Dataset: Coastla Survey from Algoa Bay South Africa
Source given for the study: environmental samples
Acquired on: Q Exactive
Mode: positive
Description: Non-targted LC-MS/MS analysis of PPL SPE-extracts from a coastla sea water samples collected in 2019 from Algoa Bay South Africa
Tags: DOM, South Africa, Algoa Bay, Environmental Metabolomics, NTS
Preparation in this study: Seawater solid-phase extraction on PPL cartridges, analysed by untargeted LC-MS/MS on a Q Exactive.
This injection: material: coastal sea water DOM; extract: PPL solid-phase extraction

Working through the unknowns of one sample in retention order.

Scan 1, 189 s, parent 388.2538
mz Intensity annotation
87.0446 0.174 C4H7O2+
89.0602 1.000 C4H9O2+
131.0702 0.061 C6H11O3+
133.0859 0.691 C6H13O3+
177.1121 0.176 C8H17O4+
221.1380 0.027
283.1749 0.036
327.2015 0.035
371.2280 0.204 C16H35O9+
-> [M+NH4]+ of C16H34O9, probably Octaethylene glycol, OCCOCCOCCOCCOCCOCCOCCOCCO.
Possible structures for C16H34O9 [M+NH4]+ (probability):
90% Octaethylene glycol, OCCOCCOCCOCCOCCOCCOCCOCCO
10% something else

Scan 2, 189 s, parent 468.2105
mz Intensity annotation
87.0443 0.037
89.0602 1.000 C4H9O2+
133.0859 0.729 C6H13O3+
177.1120 0.224 C8H17O4+
184.0732 0.021
221.1380 0.035
283.1753 0.049 C12H27O7+
327.2010 0.037
371.2272 0.943 C16H35O9+
388.2539 0.102
-> [M+NH4]+ of C16H34O12S; best candidate, uncertain: O=S(=O)(O)OCCOCCOCCOCCOCCOCCOCCOCCO.
Possible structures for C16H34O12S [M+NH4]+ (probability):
66% O=S(=O)(O)OCCOCCOCCOCCOCCOCCOCCOCCO
34% something else

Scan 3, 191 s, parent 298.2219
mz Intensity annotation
84.0812 0.036
86.0972 0.045
87.0447 0.282 C4H7O2+
89.0602 0.859 C4H9O2+
97.0651 0.037
98.0604 0.035
103.0391 0.106 C4H7O3+
103.0757 0.430 C5H11O2+
121.1012 0.041 C9H13+
124.0756 0.034
126.0918 0.050
133.0860 0.650 C6H13O3+
147.1015 0.195 C7H15O3+
147.1167 0.034
151.0967 0.101 C6H15O4+
152.0707 0.033
175.0962 0.058
175.1110 0.047
177.0909 0.038
177.1121 0.106
191.1062 0.036
191.1275 0.038
195.1225 0.391 C8H19O5+
224.1283 0.035
238.1079 0.034
245.1166 0.059
252.1232 0.061
253.1205 0.039
253.1645 1.000 C11H25O6+
262.1440 0.039
263.1299 0.056
280.1189 0.079
280.1563 0.096
280.1912 0.082
281.1065 0.043
281.1491 0.163
-> Ion C13H32NO6+, likely [M+NH4]+ of C13H28O6; structure open.

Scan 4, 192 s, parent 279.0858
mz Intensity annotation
111.0443 0.499 C6H7O2+
121.0650 0.026 C8H9O+
124.0761 0.035
139.0754 0.036 C8H11O2+
145.1012 0.021
147.0916 0.517
149.0232 0.020
149.0599 0.079 C9H9O2+
151.0388 0.051 C8H7O3+
159.0798 0.019
163.0752 0.082 C10H11O2+
167.0699 0.024
169.0492 0.029 C8H9O4+
177.0550 0.022
179.0330 0.031
181.0859 0.027 C10H13O3+
191.0702 0.218 C11H11O3+
193.0495 0.085 C10H9O4+
195.0655 0.050 C10H11O4+
203.1185 0.038
206.1170 0.023
216.1016 0.029
219.0652 0.635 C12H11O4+
221.0443 0.297 C11H9O5+
233.0796 0.065
233.1277 0.039
234.1120 0.050
237.0758 0.023
244.0966 0.021
247.1074 0.094
251.1393 0.024
261.0755 0.230 C14H13O5+
261.1231 0.102
261.1579 0.028
262.1077 0.033
279.0870 1.000 C14H15O6+ precursor
-> Ion formula probably C14H15O6+.

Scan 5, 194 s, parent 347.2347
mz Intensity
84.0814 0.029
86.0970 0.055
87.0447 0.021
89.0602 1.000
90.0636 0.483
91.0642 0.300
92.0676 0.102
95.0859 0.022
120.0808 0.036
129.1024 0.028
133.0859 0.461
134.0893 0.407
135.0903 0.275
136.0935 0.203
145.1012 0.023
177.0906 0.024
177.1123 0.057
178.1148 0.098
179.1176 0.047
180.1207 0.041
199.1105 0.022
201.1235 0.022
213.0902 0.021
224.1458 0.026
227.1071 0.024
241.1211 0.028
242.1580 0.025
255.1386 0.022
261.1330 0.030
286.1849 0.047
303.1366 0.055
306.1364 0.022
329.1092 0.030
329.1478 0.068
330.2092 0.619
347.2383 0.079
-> Precursor loses NH3 to 330.2092. By mass alone: 133.0859 C6H13O3+, 89.0602 C4H9O2+, 86.0970 C5H12N+.

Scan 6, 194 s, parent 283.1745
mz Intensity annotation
75.0446 0.048 C3H7O2+
86.0969 0.059
89.0602 1.000 C4H9O2+
93.0704 0.053 C7H9+
95.0496 0.052 C6H7O+
95.0859 0.042 C7H11+
113.0601 0.039
119.0852 0.040
121.1012 0.048 C9H13+
124.0758 0.045
126.0914 0.049
133.0860 0.479 C6H13O3+
135.0805 0.049 C9H11O+
145.1010 0.053 C11H13+
149.0961 0.048 C10H13O+
159.1170 0.052
161.0961 0.045
163.1118 0.072 C11H15O+
176.1072 0.044
177.0914 0.049
177.1123 0.064 C8H17O4+
191.1068 0.042
192.1020 0.048
205.1224 0.064
219.1375 0.039
220.0965 0.064
223.1477 0.099
237.1257 0.041
238.1080 0.056
248.0928 0.052
248.1287 0.053
265.1162 0.096
265.1572 0.100
266.1023 0.048
266.1402 0.065
283.1740 0.209 C12H27O7+ precursor
-> [M+H]+ of C12H26O7, probably Hexaethylene glycol, OCCOCCOCCOCCOCCOCCO. Class: Organooxygen compounds.
Possible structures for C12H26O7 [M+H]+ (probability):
77% Hexaethylene glycol, OCCOCCOCCOCCOCCOCCO
23% something else

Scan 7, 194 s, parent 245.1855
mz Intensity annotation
86.0969 1.000 C5H12N+
132.1019 0.052 C6H14NO2+
199.1804 0.038
245.1868 0.051 C12H25N2O3+ precursor
-> [M+H]+ of C12H24N2O3; a weak lead is Leucylleucine, CC(C)CC(N)C(=O)NC(CC(C)C)C(=O)O or something close to it.
Possible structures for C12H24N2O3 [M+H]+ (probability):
50% Leucylleucine, CC(C)CC(N)C(=O)NC(CC(C)C)C(=O)O
4% H-Leu-Ile-OH, CCC(C)C(NC(=O)C(N)CC(C)C)C(=O)O
3% H-Ile-Leu-OH, CCC(C)C(N)C(=O)NC(CC(C)C)C(=O)O
43% something else

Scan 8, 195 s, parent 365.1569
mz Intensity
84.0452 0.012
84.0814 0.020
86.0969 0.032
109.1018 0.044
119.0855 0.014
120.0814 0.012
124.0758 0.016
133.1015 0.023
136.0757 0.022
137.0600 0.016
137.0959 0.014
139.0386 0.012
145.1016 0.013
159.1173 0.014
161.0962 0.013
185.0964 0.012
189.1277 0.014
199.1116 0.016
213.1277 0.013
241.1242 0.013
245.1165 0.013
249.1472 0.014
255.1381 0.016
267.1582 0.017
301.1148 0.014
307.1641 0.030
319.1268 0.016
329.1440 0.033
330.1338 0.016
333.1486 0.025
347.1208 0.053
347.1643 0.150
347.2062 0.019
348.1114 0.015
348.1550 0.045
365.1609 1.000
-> By mass alone: 159.1173 C12H15+, 145.1016 C11H13+, 137.0959 C9H13O+, 137.0600 C8H9O2+, 136.0757 C8H10NO+, 133.1015 C10H13+, 124.0758 C7H10NO+, 120.0814 C8H10N+, 119.0855 C9H11+, 109.1018 C8H13+, 86.0969 C5H12N+, 84.0814 C5H10N+.

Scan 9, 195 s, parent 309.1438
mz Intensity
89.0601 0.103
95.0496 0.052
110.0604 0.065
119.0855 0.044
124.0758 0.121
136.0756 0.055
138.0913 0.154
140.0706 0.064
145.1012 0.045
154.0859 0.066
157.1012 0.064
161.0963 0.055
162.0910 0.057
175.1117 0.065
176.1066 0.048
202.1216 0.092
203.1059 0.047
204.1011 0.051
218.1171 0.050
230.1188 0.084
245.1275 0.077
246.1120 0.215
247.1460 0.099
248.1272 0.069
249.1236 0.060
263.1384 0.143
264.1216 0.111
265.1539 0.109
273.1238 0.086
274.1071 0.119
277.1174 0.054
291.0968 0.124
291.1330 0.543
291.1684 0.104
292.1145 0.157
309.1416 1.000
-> Precursor loses H2O + NH3 to 274.1071, 2 H2O to 273.1238, CO2 to 265.1539, CH2O2 to 263.1384. By mass alone: 157.1012 C12H13+, 145.1012 C11H13+, 140.0706 C7H10NO2+, 138.0913 C8H12NO+, 136.0756 C8H10NO+, 124.0758 C7H10NO+, 119.0855 C9H11+, 110.0604 C6H8NO+, 95.0496 C6H7O+, 89.0601 C4H9O2+.

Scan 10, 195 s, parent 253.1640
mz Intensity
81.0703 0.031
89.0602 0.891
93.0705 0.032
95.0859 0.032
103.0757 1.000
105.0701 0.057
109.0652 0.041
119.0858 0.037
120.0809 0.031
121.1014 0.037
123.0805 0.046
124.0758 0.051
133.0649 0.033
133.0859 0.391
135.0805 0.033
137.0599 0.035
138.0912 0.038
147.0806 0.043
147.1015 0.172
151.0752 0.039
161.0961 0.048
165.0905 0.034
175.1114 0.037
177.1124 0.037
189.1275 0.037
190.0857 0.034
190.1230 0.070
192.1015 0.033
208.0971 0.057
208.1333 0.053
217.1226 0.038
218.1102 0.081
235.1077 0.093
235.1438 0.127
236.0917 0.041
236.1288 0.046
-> Tentative formulas, best first: C11H25O6+ (score 0.74, explains 57%). If right, neutral C11H24O6, [M+H]+. Under C11H25O6+: fragment formulas: 147.1015 C7H15O3+, 133.0859 C6H13O3+, 123.0805 C8H11O+, 109.0652 C7H9O+, 105.0701 C8H9+, 103.0757 C5H11O2+, 89.0602 C4H9O2+.

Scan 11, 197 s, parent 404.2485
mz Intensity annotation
87.0446 1.000 C4H7O2+
89.0602 0.159 C4H9O2+
95.0496 0.034
113.0600 0.108 C6H9O2+
117.0911 0.026
131.0704 0.151 C6H11O3+
133.0860 0.111 C6H13O3+
157.0863 0.034
175.0965 0.085 C8H15O4+
219.1229 0.021
351.2018 0.039
-> Ion formula probably C16H38NO10+. This ion alone may not settle the call.

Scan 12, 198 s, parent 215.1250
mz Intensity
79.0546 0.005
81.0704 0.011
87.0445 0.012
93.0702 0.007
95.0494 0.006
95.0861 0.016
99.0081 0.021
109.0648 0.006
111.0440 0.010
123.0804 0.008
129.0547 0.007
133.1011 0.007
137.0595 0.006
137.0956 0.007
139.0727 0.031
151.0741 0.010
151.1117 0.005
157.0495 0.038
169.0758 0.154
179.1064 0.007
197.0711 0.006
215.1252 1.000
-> Composition C7H15N6O2+; not identified further. A better scan would help confirm this.

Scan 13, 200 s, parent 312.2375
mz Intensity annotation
75.0447 0.413 C3H7O2+
80.0501 0.060
87.0446 0.160 C4H7O2+
89.0602 0.120 C4H9O2+
95.0860 0.107 C7H11+
97.0651 0.199 C6H9O+
99.0808 0.208 C6H11O+
101.0601 0.509 C5H9O2+
103.0392 0.105 C4H7O3+
113.0600 0.279 C6H9O2+
115.0756 0.552 C6H11O2+
117.0548 0.094 C5H9O3+
119.0858 0.063 C9H11+
126.0550 0.064
133.0859 0.841 C6H13O3+
145.0498 0.096 C6H9O4+
152.0705 0.074
157.0495 0.081
161.0964 0.145 C11H13O+
173.1172 0.360
175.1113 0.092
191.1075 0.064
191.1275 0.564
193.1225 0.104
202.1228 0.097
203.1064 0.071
209.1016 0.064
209.1388 0.115 C9H21O5+
220.1333 0.100
248.1273 0.192
259.1335 0.059
266.1378 0.506
267.1440 0.089
267.1799 1.000 C12H27O6+
294.1355 0.119
295.1268 0.108
-> Ion C14H34NO6+, likely [M+NH4]+ of C14H30O6; structure open. A better scan would help confirm this.

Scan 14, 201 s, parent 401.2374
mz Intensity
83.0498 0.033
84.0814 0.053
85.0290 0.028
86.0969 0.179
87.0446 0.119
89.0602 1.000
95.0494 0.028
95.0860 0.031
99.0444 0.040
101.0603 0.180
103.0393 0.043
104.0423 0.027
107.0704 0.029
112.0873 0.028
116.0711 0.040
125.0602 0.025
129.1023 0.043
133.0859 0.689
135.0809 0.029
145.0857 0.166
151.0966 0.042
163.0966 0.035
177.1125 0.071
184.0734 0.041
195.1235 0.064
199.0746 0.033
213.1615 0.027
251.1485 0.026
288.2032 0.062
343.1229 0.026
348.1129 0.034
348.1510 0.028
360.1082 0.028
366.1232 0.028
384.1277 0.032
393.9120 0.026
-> By mass alone: 145.0857 C7H13O3+, 133.0859 C6H13O3+, 101.0603 C5H9O2+, 89.0602 C4H9O2+, 87.0446 C4H7O2+, 86.0969 C5H12N+, 84.0814 C5H10N+.

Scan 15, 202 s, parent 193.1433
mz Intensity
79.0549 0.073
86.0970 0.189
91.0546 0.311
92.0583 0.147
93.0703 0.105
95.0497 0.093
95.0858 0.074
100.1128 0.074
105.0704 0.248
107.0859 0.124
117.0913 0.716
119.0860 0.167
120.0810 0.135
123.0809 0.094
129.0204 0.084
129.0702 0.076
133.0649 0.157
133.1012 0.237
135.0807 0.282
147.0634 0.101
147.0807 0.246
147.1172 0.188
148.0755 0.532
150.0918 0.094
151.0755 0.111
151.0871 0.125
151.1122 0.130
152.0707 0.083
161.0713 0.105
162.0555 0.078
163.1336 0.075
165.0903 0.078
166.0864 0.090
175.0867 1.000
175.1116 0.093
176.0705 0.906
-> By mass alone: 163.1336 C8H19O3+, 120.0810 C8H10N+, 117.0913 C6H13O2+, 100.1128 C6H14N+, 86.0970 C5H12N+.
